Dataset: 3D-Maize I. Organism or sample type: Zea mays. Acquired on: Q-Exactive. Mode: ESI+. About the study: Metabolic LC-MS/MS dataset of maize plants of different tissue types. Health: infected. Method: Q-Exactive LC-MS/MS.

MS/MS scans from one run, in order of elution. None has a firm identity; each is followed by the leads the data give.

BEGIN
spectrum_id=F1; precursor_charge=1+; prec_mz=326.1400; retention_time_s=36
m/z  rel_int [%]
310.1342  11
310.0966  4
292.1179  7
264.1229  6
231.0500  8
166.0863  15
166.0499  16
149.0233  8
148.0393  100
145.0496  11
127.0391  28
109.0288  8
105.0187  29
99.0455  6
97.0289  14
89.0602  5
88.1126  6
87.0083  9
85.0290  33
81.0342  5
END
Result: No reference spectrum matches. Formula candidates: C19H20NO4+ 0.44. Low-mass fragments fit 109.0288 C6H5O2+, 105.0187 C3H5O4+, 97.0289 C5H5O2+, 88.1126 C5H14N+, 87.0083 C3H3O3+, 85.0290 C4H5O2+, 81.0342 C5H5O+.

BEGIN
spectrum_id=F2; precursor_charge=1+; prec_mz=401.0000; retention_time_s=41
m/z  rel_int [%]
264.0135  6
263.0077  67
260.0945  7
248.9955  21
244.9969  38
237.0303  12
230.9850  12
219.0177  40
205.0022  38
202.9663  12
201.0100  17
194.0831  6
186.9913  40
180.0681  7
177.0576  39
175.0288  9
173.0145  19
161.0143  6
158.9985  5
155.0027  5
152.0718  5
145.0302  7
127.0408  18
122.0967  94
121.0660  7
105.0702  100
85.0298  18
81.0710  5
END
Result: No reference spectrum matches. No formula scored well. Low-mass fragments fit 152.0718 C8H10NO2+, 122.0967 C8H12N+, 105.0702 C8H9+.

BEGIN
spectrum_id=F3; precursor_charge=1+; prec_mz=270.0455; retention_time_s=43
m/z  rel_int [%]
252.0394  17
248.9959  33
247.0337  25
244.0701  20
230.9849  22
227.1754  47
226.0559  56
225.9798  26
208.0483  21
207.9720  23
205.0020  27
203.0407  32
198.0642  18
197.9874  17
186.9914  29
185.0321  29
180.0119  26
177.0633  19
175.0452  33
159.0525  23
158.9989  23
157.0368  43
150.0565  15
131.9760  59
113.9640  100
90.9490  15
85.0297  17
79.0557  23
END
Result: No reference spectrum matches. No formula scored well. Neutral losses: CO2 to 226.0559.

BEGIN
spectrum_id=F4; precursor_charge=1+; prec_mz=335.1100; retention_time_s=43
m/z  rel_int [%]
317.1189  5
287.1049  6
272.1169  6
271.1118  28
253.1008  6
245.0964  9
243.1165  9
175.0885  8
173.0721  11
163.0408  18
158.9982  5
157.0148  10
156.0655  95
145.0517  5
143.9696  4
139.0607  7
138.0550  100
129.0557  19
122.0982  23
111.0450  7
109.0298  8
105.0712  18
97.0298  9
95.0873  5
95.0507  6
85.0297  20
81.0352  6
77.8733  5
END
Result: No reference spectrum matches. No formula scored well. Low-mass fragments fit 129.0557 C6H9O3+, 111.0450 C6H7O2+.

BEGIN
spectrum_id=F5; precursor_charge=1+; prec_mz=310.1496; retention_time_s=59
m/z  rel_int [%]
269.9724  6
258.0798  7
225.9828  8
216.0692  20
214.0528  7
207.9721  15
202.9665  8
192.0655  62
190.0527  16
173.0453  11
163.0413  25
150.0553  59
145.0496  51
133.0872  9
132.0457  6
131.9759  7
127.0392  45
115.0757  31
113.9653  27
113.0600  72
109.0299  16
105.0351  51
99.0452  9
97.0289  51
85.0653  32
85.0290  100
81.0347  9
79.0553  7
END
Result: Ion formula probably C12H24NO8+.
Fragment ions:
192.0655 C10H10NO3+ (C2H14O5 lost)
150.0553 C8H8NO2+ (C4H16O6 lost)
145.0496 C6H9O4+ (C6H15NO4 lost)
133.0872 C6H13O3+ (C6H11NO5 lost)
127.0392 C6H7O3+ (C6H17NO5 lost)
115.0757 C6H11O2+ (C6H13NO6 lost)
113.0600 C6H9O2+ (C6H15NO6 lost)
99.0452 C5H7O2+
97.0289 C5H5O2+
85.0653 C5H9O+
85.0290 C4H5O2+
81.0347 C5H5O+
79.0553 C6H7+

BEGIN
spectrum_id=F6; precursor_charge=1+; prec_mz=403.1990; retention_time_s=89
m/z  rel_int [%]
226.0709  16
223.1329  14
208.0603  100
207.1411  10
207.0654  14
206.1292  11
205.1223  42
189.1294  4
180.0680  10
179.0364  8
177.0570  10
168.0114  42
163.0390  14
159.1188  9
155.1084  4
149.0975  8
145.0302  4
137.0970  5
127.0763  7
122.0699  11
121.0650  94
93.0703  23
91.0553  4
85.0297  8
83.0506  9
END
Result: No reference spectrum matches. No formula scored well. Low-mass fragments fit 137.0970 C9H13O+, 127.0763 C7H11O2+, 93.0703 C7H9+.

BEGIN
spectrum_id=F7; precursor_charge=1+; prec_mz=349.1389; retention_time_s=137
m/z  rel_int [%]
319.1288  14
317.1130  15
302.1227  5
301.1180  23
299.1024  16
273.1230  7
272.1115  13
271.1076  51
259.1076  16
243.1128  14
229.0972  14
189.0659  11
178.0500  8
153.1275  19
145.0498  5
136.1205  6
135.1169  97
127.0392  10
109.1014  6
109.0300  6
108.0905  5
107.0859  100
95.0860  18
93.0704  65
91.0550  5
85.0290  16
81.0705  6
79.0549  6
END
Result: Likely formula C17H20N2O6 ([M+H]+, ion C17H21N2O6+). A better scan would help confirm this.
Fragment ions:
319.1288 C16H19N2O5+ (CH2O lost)
317.1130 C16H17N2O5+ (CH4O lost)
301.1180 C16H17N2O4+ (CH4O2 lost)
299.1024 C16H15N2O4+ (CH6O2 lost)
273.1230 C15H17N2O3+ (C2H4O3 lost)
271.1076 C15H15N2O3+ (C2H6O3 lost)
259.1076 C14H15N2O3+ (C3H6O3 lost)
243.1128 C14H15N2O2+ (C3H6O4 lost)
229.0972 C13H13N2O2+ (C4H8O4 lost)
189.0659 C10H9N2O2+ (C7H12O4 lost)
178.0500 C9H8NO3+ (C8H13NO3 lost)
153.1275 C10H17O+ (C7H4N2O5 lost)
145.0498 C6H9O4+
135.1169 C10H15+
127.0392 C6H7O3+
109.1014 C8H13+
107.0859 C8H11+
95.0860 C7H11+
93.0704 C7H9+
91.0550 C7H7+
85.0290 C4H5O2+
81.0705 C6H9+
79.0549 C6H7+

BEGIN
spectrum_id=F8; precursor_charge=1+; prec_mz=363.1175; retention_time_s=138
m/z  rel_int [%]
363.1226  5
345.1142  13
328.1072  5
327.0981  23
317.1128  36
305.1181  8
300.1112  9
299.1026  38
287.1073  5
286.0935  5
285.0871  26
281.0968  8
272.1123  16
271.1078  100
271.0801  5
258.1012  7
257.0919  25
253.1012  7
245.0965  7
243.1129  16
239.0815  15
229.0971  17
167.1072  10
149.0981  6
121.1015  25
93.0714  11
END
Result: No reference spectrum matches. No formula scored well. Neutral losses: 2 H2O to 327.0981, CH2O2 to 317.1128, CH2O2 + H2O to 299.1026. Low-mass fragments fit 121.1015 C9H13+.

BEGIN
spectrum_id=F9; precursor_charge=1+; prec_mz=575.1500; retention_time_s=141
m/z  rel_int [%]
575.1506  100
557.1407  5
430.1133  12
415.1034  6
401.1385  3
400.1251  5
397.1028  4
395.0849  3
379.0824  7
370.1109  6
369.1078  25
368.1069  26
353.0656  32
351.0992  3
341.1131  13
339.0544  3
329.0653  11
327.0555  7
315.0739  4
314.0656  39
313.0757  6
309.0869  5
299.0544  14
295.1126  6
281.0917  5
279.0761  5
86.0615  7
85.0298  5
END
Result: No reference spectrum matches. Formula candidates: C26H27N2O13+ 0.48. Neutral losses: H2O to 557.1407.

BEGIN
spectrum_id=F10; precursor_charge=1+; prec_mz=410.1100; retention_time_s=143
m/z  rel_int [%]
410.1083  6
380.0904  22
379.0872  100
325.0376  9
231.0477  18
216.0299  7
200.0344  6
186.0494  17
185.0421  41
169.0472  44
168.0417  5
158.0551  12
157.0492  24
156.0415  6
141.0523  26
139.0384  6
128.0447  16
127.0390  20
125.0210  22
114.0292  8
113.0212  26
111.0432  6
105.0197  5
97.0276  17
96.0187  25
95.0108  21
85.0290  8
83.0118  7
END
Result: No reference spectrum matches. No formula scored well. Low-mass fragments fit 96.0187 C3H2N3O+, 85.0290 C4H5O2+.

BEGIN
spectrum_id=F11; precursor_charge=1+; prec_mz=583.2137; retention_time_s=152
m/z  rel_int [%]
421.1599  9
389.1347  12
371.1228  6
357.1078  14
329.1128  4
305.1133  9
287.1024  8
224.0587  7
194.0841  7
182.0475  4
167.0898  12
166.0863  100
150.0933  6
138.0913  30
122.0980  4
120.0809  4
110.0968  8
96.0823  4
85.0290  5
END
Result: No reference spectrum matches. No formula scored well. Low-mass fragments fit 110.0968 C7H12N+, 85.0290 C4H5O2+.

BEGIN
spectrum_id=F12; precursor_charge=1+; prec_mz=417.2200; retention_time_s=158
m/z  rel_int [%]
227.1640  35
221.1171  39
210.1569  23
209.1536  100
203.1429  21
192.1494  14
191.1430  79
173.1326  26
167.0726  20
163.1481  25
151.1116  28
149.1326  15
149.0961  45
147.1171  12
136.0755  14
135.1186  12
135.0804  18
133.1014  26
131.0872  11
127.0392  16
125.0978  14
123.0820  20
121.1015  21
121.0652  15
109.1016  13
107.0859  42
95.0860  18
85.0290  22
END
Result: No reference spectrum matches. No formula scored well. Low-mass fragments fit 173.1326 C13H17+, 163.1481 C12H19+, 149.1326 C11H17+, 147.1171 C11H15+, 133.1014 C10H13+, 121.1015 C9H13+, 121.0652 C8H9O+, 109.1016 C8H13+, 107.0859 C8H11+, 95.0860 C7H11+, 85.0290 C4H5O2+.

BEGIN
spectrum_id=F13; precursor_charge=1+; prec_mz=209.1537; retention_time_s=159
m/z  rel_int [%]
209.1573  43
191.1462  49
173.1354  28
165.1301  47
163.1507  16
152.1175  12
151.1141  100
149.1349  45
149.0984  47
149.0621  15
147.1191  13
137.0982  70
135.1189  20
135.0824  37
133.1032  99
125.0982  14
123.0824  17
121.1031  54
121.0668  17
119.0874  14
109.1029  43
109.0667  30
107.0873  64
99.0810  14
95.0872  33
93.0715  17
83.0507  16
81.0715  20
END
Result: The ion is C13H21O2+. A better scan would help confirm this. Some main peaks are unassigned, so the spectrum may be mixed.

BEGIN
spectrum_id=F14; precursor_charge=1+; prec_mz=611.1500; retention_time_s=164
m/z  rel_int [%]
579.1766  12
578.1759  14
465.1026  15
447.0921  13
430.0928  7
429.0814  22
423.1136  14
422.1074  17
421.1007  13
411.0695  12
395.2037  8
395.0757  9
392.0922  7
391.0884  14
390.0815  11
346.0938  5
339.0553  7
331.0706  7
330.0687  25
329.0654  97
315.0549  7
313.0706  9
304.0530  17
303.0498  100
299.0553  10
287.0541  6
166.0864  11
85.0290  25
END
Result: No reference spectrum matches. Formula candidates: C29H27N2O13+ 0.12. Low-mass fragments fit 85.0290 C4H5O2+.

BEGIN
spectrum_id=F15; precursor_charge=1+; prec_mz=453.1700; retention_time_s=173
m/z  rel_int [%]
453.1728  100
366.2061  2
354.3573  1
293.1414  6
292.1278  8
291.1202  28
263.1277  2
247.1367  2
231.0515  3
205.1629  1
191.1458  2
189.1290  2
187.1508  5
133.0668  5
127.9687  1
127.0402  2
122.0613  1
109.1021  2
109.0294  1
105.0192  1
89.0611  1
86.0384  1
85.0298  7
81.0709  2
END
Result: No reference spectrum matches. No formula scored well. Low-mass fragments fit 109.1021 C8H13+, 109.0294 C6H5O2+, 81.0709 C6H9+.

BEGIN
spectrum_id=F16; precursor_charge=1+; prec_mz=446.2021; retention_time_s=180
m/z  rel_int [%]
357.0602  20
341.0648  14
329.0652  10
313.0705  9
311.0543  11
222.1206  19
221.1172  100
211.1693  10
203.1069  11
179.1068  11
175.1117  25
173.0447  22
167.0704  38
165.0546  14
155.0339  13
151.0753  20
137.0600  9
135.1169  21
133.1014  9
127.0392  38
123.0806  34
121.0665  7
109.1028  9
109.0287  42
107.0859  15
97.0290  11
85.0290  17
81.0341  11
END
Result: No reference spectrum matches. Formula candidates: C20H32NO10+ 0.77. Top candidate: [M+NH4]+ of C20H28O10. Under C20H32NO10+: main product ions: 221.1172 C13H17O3+, 211.1693 C13H23O2+, 203.1069 C13H15O2+, 179.1068 C11H15O2+, 175.1117 C12H15O+, 173.0447 C7H9O5+, 167.0704 C9H11O3+, 165.0546 C9H9O3+, 155.0339 C7H7O4+, 151.0753 C9H11O2+, 137.0600 C8H9O2+, 135.1169 C10H15+, 133.1014 C10H13+, 127.0392 C6H7O3+, 123.0806 C8H11O+, 109.0287 C6H5O2+, 107.0859 C8H11+, 97.0290 C5H5O2+, 85.0290 C4H5O2+, 81.0341 C5H5O+.

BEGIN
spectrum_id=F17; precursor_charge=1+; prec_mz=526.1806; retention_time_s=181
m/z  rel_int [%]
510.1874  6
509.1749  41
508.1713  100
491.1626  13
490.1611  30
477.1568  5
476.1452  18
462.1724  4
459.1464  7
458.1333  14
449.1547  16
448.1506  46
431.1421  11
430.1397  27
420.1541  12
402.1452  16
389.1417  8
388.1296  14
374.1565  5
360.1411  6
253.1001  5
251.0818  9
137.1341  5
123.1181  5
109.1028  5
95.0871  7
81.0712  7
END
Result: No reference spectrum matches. No formula scored well. Neutral losses: H2O to 508.1713, 2 H2O to 490.1611.

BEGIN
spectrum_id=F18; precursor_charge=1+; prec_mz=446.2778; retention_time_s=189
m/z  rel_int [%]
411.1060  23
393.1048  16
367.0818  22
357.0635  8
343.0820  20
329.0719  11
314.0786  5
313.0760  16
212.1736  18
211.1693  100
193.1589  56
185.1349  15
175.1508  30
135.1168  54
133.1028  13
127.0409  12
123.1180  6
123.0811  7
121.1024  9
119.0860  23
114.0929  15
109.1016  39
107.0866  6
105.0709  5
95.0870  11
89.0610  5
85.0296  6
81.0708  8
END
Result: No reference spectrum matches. No formula scored well. Low-mass fragments fit 135.1168 C10H15+, 123.1180 C9H15+, 123.0811 C8H11O+, 119.0860 C9H11+, 109.1016 C8H13+, 107.0866 C8H11+, 105.0709 C8H9+, 81.0708 C6H9+.

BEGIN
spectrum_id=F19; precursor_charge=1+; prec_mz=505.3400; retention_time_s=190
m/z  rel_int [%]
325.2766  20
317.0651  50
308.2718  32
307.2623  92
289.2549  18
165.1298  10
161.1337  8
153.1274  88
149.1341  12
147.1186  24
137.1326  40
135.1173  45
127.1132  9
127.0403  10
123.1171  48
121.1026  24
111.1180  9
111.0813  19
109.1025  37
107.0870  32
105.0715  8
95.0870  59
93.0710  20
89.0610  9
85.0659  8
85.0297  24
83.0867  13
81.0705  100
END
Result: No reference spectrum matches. No formula scored well. Neutral losses: C6H12O6 to 325.2766. Low-mass fragments fit 161.1337 C12H17+, 137.1326 C10H17+, 135.1173 C10H15+, 123.1171 C9H15+, 111.0813 C7H11O+, 81.0705 C6H9+.
